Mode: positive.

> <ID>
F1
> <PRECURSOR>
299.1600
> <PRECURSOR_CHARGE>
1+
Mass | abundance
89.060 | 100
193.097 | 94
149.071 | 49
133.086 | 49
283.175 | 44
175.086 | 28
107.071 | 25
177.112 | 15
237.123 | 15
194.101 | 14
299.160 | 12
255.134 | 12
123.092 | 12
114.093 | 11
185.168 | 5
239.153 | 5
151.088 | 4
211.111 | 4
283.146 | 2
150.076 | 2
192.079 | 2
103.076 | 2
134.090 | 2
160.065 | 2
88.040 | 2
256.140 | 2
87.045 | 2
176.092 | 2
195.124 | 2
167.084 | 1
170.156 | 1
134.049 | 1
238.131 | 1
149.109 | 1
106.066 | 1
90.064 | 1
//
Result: Ion formula probably C14H23N2O5+. This scan alone may not settle the call. (p = 0.80). It comes off at 1.4 min.
Peak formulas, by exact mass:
89.060: C4H9O2+
107.071: C4H11O3+
123.092: C7H11N2+
133.086: C6H13O3+
149.071: C8H9N2O+
177.112: C8H17O4+
193.097: C10H13N2O2+
237.123: C12H17N2O3+ (loss of C2H6O2)
255.134: C12H19N2O4+ (loss of C2H4O)
299.160: C14H23N2O5+ precursor

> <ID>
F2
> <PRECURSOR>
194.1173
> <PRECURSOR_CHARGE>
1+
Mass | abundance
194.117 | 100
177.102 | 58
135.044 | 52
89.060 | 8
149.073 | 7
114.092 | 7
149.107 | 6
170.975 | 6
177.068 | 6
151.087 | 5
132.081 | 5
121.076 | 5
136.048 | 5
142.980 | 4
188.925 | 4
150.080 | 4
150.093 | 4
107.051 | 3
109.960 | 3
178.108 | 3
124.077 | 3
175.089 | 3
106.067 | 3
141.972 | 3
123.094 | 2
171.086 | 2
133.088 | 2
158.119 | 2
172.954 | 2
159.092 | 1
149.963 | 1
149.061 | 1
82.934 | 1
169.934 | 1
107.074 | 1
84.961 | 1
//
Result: Ion formula C11H16NO2+; adduct and structure open. (p = 0.98). It comes off at 1.4 min.
Peak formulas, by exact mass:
114.092: C6H12NO+ (loss of C5H4O)
132.081: C9H10N+ (loss of C2H6O2)
135.044: C8H7O2+ (loss of C3H9N)
194.117: C11H16NO2+ precursor

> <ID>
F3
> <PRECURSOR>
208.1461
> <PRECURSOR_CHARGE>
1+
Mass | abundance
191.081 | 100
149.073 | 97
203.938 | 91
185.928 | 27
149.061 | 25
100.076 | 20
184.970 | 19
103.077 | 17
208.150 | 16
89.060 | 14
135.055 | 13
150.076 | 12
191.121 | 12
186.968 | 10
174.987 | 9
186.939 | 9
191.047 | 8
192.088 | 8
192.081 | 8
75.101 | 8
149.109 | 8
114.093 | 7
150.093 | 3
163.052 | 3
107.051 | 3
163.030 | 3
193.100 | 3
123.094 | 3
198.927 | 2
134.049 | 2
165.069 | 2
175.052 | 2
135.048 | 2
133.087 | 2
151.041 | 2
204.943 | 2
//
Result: Neutral losses: NH3 to 191.121, C3H9N to 149.073. Small ions: 100.076 C5H10NO+. It comes off at 1.5 min.

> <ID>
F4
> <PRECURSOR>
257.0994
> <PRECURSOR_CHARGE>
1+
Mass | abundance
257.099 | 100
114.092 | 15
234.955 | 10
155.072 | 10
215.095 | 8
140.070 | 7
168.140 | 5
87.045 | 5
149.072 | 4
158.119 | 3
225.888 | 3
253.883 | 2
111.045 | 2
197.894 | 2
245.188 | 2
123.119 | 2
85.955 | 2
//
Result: Ion formula C10H18NaO6+; adduct and structure open. Another ion of the same compound would help confirm this. It comes off at 1.6 min.

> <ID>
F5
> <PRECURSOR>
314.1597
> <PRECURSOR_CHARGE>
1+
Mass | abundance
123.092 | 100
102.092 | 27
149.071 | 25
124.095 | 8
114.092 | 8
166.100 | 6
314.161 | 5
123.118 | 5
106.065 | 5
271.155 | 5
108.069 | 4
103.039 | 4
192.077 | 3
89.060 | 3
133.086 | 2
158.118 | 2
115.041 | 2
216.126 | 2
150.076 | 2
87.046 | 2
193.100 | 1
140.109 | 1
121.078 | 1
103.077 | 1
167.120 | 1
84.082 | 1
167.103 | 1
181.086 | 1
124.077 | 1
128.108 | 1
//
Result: Ion C16H20N5O2+, likely [M+H]+ of C16H19N5O2; structure open. Another ion of the same compound would help confirm this. (p = 0.74). It comes off at 1.6 min.
Peak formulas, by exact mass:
102.092: C5H12NO+
106.065: C7H8N+
114.092: C6H12NO+
123.092: C7H11N2+
149.071: C8H9N2O+
271.155: C15H19N4O+ (loss of HNCO)
314.161: C16H20N5O2+ precursor

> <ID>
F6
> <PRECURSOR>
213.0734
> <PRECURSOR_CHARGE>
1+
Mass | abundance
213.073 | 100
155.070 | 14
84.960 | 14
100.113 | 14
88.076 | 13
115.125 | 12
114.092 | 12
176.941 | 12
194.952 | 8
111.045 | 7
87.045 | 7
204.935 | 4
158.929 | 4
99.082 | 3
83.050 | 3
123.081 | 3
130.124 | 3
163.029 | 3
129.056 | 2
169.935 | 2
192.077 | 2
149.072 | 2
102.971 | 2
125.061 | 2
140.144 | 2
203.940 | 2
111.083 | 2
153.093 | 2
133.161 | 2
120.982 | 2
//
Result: Ion formula probably C8H14NaO5+. This scan alone may not settle the call. It comes off at 1.4 min.

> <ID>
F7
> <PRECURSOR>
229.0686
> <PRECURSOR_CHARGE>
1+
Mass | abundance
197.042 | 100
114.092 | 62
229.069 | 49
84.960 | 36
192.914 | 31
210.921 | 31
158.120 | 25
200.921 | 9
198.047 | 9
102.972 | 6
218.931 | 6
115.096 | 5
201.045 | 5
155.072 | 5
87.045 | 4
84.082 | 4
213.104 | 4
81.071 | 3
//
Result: Ion formula probably C8H14NaO6+. This spectrum alone may not be enough to confirm it. It comes off at 1.5 min.

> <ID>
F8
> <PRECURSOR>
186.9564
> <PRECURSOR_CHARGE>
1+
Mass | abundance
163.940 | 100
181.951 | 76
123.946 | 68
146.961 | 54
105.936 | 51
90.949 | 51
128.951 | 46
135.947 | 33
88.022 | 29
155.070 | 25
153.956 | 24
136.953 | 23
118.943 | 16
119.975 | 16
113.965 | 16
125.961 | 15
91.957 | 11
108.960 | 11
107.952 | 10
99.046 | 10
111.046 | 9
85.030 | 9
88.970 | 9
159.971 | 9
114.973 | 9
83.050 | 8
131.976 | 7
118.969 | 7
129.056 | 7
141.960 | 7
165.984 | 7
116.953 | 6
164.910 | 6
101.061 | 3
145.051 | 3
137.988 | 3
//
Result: Reads as inorganic or metal-containing ion. (p = 0.80). It comes off at 1.4 min.

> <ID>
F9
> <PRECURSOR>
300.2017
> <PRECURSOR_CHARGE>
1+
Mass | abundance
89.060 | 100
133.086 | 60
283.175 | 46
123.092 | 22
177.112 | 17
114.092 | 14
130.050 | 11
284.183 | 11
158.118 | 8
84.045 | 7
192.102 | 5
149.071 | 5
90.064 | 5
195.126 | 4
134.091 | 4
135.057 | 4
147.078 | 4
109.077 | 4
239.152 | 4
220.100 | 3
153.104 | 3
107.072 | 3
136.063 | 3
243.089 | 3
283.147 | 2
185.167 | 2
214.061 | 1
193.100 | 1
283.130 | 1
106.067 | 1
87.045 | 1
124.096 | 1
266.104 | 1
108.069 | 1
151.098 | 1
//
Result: [M+NH4]+ of C12H26O7, probably Hexaethylene glycol, OCCOCCOCCOCCOCCOCCO. (p = 0.83). It comes off at 1.6 min.
Structure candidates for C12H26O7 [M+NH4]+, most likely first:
Hexaethylene glycol, OCCOCCOCCOCCOCCOCCO: 0.83
something else: 0.17
Peak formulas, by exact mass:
89.060: C4H9O2+ from *CCOCCO
133.086: C6H13O3+ from *CCOCCOCCO
158.118: C8H16NO2+
283.175: C12H27O7+ (loss of NH3)

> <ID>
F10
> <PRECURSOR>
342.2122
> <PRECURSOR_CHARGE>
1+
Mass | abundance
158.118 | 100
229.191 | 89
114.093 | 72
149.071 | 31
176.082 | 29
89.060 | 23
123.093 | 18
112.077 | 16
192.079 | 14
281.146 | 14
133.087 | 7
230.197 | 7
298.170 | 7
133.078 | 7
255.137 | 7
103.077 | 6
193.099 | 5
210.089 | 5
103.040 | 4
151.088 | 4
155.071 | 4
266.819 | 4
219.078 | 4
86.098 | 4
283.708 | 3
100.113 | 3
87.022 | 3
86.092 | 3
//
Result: Small ions: 133.087 C6H13O3+, 89.060 C4H9O2+. Commonly read as 89.060 (polyethylene glycol unit), though other structures fit. It comes off at 1.5 min.

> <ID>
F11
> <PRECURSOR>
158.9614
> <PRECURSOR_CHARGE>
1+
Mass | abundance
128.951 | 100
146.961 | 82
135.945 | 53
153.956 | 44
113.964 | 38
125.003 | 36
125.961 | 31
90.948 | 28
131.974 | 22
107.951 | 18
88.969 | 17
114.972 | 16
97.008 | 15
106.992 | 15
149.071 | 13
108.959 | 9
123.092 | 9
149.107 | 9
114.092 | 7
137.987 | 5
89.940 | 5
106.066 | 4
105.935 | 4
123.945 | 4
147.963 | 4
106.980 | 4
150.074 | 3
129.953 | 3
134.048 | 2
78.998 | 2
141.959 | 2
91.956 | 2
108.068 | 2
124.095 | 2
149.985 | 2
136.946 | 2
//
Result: Reads as inorganic or metal-containing ion. (p = 0.80). It comes off at 1.6 min.

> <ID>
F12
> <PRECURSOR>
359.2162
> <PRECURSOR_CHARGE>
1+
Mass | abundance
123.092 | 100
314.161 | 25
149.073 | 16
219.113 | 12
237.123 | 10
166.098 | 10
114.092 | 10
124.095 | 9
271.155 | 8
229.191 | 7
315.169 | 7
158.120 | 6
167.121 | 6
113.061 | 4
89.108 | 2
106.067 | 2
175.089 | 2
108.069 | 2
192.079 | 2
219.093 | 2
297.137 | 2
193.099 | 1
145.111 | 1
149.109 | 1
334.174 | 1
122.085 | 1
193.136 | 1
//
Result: Small ions: 166.098 C8H12N3O+, 123.092 C7H11N2+. It comes off at 1.6 min.

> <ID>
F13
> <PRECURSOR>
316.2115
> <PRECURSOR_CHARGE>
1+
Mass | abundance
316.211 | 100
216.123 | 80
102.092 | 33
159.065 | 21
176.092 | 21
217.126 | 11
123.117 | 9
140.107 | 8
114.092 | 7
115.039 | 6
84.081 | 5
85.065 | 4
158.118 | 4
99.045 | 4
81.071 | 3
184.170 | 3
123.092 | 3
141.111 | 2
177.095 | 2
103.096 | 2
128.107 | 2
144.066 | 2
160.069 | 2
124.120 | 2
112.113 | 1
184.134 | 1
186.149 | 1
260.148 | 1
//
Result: [M+H]+ of C16H29NO5; best candidate, uncertain: COC(=O)CCC(=O)OCCN1C(C)(C)CC(O)CC1(C)C. (p = 0.63). It comes off at 1.4 min.
Structure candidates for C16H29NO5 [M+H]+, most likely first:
COC(=O)CCC(=O)OCCN1C(C)(C)CC(O)CC1(C)C: 0.63
C=C(CC(=O)OC)OOCCN1C(C)(C)CC(O)CC1(C)C: 0.06
COC(=O)CCC(=O)OCCN1C(C)(C)CCC(O)C1(C)C: 0.03
something else: 0.28
Peak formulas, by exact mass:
84.081: C5H10N+
85.065: C5H9O+
99.045: C5H7O2+
102.092: C5H12NO+
114.092: C6H12NO+
115.039: C5H7O3+
123.117: C9H15+
140.107: C8H14NO+
158.118: C8H16NO2+
159.065: C7H11O4+
176.092: C7H14NO4+
216.123: C10H18NO4+
316.211: C16H30NO5+ precursor

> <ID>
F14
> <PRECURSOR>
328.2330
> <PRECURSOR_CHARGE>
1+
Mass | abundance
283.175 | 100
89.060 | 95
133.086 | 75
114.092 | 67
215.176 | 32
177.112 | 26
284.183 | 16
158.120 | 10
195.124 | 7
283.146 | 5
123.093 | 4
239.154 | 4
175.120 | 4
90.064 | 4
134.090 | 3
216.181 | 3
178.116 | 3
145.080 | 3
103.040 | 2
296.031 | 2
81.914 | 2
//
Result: Ion formula probably C14H34NO7+. (p = 0.90). It comes off at 1.6 min.
Peak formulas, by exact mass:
89.060: C4H9O2+
133.086: C6H13O3+
177.112: C8H17O4+
195.124: C8H19O5+
283.175: C12H27O7+ (loss of C2H7N)

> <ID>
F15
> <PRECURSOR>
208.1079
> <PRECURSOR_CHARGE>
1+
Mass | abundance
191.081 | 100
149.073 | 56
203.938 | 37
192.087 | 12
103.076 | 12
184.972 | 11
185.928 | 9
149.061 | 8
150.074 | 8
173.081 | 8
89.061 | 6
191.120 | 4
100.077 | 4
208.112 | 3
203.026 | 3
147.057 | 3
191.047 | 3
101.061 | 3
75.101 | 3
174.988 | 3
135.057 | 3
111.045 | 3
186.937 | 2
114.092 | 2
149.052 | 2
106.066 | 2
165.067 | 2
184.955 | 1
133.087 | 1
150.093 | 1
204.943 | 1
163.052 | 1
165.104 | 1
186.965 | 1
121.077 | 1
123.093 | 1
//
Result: Ion formula probably C10H14N3O2+. This scan alone may not settle the call. Some main peaks are unassigned, so the spectrum may be mixed. It comes off at 1.4 min.

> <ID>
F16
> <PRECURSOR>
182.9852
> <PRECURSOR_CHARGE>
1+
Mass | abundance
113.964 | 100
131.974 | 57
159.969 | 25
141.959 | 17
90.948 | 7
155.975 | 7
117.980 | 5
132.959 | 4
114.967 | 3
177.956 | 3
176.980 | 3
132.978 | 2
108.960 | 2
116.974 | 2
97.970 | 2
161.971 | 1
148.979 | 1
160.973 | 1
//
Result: Reads as inorganic or metal-containing ion. (p = 0.80). It comes off at 1.4 min.

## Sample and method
Organism or sample type: Homo sapiens
MS platform: Q Exactive
Study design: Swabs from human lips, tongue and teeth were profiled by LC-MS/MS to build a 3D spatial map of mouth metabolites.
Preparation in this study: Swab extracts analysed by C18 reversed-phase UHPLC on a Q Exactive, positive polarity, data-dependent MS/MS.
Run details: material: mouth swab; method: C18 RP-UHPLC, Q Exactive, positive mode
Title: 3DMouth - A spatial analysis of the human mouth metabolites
